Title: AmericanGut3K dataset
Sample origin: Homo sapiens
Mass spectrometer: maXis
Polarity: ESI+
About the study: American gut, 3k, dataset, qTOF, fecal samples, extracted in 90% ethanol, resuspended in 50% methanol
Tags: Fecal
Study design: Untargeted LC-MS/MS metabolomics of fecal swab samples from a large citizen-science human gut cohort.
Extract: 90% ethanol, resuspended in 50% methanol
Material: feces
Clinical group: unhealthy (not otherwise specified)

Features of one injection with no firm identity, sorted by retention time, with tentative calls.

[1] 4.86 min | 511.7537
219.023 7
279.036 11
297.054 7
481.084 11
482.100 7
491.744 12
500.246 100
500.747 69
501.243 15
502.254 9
Losses from the precursor: HF to 491.744.

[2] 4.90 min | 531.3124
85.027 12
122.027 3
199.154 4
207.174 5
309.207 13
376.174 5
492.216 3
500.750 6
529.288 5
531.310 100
Unassigned.

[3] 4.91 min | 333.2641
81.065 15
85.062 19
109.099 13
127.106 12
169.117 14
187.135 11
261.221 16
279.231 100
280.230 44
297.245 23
Best ion formula, uncertain: C18H37O5+.
